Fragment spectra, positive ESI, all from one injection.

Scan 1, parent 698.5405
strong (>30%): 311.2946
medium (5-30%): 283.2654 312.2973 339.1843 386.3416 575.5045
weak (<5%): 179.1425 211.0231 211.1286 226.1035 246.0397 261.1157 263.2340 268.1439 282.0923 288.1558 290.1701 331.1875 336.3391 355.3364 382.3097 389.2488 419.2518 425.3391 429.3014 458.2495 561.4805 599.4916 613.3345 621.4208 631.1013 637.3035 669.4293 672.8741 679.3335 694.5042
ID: Likely formula C36H72O11 ([M+NH4]+, ion C36H76NO11+). tR 541 s.
Structure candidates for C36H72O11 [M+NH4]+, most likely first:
  CCCCCCCCCCCCCCCCCC(=O)OCCOCCOCCOCCOCCOCCOCCOCCOCCO: 0.38
  other: 0.62
Peaks:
  311.2946: C20H39O2+

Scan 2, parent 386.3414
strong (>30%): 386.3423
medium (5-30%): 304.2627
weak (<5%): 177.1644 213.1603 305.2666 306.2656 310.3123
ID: Tentative composition C26H44NO+. This scan alone may not settle the call. tR 542 s.
Peaks:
  304.2627: C20H34NO+ loss of C6H10
  386.3423: C26H44NO+ precursor

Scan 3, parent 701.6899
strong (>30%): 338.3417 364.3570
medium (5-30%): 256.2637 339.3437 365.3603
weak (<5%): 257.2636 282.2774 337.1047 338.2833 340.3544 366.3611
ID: Ranked ion formulas (unconfirmed): C46H89N2O2+, score 0.55. Under C46H89N2O2+: fragments: 364.3570 C24H46NO+, 338.3417 C22H44NO+, 256.2637 C16H34NO+. tR 553 s.

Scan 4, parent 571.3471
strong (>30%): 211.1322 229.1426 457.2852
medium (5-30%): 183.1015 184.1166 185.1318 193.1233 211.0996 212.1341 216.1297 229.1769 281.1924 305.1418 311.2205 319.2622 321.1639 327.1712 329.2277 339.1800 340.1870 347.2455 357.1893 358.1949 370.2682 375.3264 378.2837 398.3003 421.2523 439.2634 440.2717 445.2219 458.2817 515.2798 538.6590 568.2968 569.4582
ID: Tentative composition C30H51O10+. tR 550 s.
Peaks:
  183.1015: C10H15O3+
  185.1318: C14H17+
  211.1322: C12H19O3+
  229.1426: C12H21O4+
  311.2205: C18H31O4+
  319.2622: C21H35O2+
  339.1800: C18H27O6+
  357.1893: C18H29O7+
  375.3264: C25H43O2+

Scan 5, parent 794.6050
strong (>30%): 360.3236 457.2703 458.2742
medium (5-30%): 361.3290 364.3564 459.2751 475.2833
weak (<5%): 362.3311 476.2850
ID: Tentative composition C46H85NO7P+. This ion alone may not settle the call. tR 555 s.
Peaks:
  364.3564: C24H46NO+
  457.2703: C24H42O6P+
  475.2833: C24H44O7P+

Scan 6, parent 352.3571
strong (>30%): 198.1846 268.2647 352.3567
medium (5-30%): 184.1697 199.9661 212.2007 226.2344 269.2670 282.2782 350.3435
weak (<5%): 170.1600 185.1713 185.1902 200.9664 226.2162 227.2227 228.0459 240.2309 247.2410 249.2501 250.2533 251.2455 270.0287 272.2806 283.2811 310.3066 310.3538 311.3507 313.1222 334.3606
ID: Tentative composition C23H46NO+. This scan alone may not settle the call. tR 550 s.

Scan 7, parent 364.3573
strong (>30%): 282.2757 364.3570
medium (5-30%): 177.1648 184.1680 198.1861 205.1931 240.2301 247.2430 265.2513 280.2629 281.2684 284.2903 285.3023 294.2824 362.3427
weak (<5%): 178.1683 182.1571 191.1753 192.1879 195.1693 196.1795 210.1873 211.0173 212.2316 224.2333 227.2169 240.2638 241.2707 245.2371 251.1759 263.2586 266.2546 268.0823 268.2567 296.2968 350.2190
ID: Tentative composition C24H46NO+. tR 551 s.

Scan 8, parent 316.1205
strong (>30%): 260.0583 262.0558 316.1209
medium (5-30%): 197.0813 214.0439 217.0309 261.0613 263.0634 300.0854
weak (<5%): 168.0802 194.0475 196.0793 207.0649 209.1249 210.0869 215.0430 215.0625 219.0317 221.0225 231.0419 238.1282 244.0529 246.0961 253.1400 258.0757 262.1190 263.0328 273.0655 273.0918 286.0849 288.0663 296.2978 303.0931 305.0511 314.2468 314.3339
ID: [M+H]+ of C17H18ClN3O; best candidate, uncertain: Bumetrizole, Cc1cc(-n2nc3ccc(Cl)cc3n2)c(O)c(C(C)(C)C)c1. This scan alone may not settle the call. tR 543 s.
Structure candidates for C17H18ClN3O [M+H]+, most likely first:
  Bumetrizole, Cc1cc(-n2nc3ccc(Cl)cc3n2)c(O)c(C(C)(C)C)c1: 0.58
  other: 0.42
Peaks:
  260.0583: C13H11ClN3O+ loss of C4H8
  316.1209: C17H19ClN3O+ precursor

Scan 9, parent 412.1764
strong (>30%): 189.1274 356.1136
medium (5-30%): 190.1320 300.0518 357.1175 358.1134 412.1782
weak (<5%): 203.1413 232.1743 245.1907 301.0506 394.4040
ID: Likely metal adduct ion. tR 541 s.

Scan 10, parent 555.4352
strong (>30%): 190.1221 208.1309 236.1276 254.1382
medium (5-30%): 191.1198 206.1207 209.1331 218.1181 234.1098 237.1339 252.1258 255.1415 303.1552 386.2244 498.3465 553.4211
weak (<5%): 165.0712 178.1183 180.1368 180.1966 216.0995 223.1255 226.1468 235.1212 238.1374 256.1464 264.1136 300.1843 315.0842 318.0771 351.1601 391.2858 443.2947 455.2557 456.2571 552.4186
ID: Likely formula C31H55NO6 ([M+NH4]+, ion C31H59N2O6+). This ion alone may not settle the call. tR 555 s.
Peaks:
  190.1221: C12H16NO+
  218.1181: C13H16NO2+
  236.1276: C13H18NO3+
  254.1382: C13H20NO4+
  303.1552: C13H23N2O6+

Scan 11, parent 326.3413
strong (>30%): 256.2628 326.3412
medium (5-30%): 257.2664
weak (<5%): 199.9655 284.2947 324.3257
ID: Likely formula C21H43NO ([M+H]+, ion C21H44NO+). tR 542 s.
Structure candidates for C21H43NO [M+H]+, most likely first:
  amylamine-C16:0, CCCCCCCCCCCCCCCC(=O)NCCCCC: 0.16
  N-(3-methylbutyl)hexadecanamide, CCCCCCCCCCCCCCCC(=O)NCCC(C)C: 0.10
  CCCCCCCCCCCCCCCC(=O)NCC(C)CC (in silico): 0.06
  other: 0.68
Peaks:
  256.2628: C16H34NO+ loss of C5H10
  326.3412: C21H44NO+ precursor

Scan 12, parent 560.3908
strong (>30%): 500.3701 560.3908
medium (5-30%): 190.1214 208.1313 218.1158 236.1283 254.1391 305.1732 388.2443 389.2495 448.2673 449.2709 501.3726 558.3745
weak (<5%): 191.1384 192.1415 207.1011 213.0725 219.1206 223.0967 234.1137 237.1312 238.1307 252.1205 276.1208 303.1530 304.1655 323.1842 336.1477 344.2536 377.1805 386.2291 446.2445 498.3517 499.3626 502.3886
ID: Likely formula C31H55NO6 ([M+Na]+, ion C31H55NNaO6+). tR 555 s.
Peaks:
  208.1313: C10H19NNaO2+
  218.1158: C11H17NNaO2+
  223.0967: C12H15O4+
  236.1283: C13H18NO3+
  252.1205: C11H19NNaO4+
  254.1391: C13H20NO4+
  276.1208: C13H19NNaO4+
  386.2291: C21H33NNaO4+
  388.2443: C21H35NNaO4+
  448.2673: C23H39NNaO6+
  500.3701: C29H51NNaO4+ loss of C2H4O2
  560.3908: C31H55NNaO6+ precursor

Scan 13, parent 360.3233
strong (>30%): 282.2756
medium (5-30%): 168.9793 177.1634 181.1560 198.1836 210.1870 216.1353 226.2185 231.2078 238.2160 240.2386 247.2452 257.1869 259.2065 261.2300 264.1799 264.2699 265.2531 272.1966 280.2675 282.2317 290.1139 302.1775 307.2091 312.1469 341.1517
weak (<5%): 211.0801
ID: Ion formula C22H43NNaO+; adduct and structure open. This ion alone may not settle the call. tR 555 s.

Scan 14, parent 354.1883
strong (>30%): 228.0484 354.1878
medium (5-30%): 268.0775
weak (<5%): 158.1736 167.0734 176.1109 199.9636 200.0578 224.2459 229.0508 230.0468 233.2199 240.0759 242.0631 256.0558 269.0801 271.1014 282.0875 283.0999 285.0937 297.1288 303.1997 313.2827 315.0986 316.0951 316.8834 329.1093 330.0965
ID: Tentative composition C22H28NOS+. tR 543 s.
Peaks:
  228.0484: C13H10NOS+
  268.0775: C16H14NOS+ loss of C6H14
  354.1878: C22H28NOS+ precursor

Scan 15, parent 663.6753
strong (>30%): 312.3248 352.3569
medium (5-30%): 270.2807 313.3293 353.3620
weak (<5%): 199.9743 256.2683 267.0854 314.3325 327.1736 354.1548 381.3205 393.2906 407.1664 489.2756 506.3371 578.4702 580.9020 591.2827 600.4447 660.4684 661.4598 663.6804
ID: Ranked ion formulas (unconfirmed): C43H87N2O2+, score 0.32. tR 561 s.

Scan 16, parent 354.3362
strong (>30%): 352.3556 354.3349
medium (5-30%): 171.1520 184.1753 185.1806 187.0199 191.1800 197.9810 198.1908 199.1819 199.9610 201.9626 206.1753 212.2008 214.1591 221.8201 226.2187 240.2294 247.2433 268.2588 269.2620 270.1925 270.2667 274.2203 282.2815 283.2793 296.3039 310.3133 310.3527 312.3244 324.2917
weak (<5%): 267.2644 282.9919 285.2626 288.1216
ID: Tentative composition C22H44NO2+. Some main peaks are unassigned, so the spectrum may be mixed. tR 550 s.

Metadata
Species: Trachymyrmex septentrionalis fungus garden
Mass spectrometer: maXis
Study design: Fungus garden samples from the ant Trachymyrmex septentrionalis were collected at several sites and extracted for untargeted LC-MS/MS. The data serve as a test set for the Network Annotation Propagation tool, with no experimental comparison.
Method: C18 reversed phase, ESI, maXis Q-TOF
Extract: dichloromethane/methanol
Material: fungus garden
Project: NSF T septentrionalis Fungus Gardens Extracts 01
